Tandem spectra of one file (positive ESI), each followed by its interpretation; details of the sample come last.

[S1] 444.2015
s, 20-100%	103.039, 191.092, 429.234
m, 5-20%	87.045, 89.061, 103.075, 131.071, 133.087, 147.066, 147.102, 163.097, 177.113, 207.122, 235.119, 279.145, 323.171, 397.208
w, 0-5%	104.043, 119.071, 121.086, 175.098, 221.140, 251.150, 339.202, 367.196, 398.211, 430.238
By mass alone: 103.039 C4H7O3+, 87.045 C4H7O2+. Eluted at 2.7 min.

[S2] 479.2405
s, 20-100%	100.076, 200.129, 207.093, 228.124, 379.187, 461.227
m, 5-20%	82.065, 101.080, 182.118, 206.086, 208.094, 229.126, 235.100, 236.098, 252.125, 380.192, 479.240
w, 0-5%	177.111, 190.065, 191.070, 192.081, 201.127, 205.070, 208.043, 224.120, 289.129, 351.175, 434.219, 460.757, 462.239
Likely formula C25H30N6O4 ([M+H]+, ion C25H31N6O4+). (p = 0.95). Eluted at 3.2 min.
Assigned peaks: m/z 82.065 C5H8N+ | m/z 100.076 C5H10NO+ | m/z 182.118 C10H16NO2+ | m/z 190.065 C14H8N+ | m/z 191.070 C11H11O3+ | m/z 200.129 C10H18NO3+ | m/z 228.124 C12H14N5+ | m/z 235.100 C16H13NO+• | m/z 379.187 C20H23N6O2+ | m/z 461.227 C25H29N6O3+ | m/z 479.240 precursor

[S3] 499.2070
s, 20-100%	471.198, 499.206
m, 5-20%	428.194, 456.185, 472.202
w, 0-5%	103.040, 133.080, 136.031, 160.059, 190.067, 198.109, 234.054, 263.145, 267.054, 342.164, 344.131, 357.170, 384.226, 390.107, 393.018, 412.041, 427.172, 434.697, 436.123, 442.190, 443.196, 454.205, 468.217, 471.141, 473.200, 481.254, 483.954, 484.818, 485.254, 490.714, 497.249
Tentative composition C25H28N6NaO4+. Another ion of the same compound would help confirm this. Eluted at 3.6 min.

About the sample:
Species: Homo sapiens
Instrument: maXis impact HD
Study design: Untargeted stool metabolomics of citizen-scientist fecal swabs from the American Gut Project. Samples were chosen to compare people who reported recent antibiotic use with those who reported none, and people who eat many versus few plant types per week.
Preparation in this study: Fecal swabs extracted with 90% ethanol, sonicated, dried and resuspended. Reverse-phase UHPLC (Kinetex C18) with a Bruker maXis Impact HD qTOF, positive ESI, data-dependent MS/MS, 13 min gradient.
Material: stool (fecal swab)
Extract: 90% ethanol-water
Method: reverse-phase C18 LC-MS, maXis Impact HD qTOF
Study: American Gut Phase 1 - Metabolomics
Tags: human, stool, fecal, metabolome
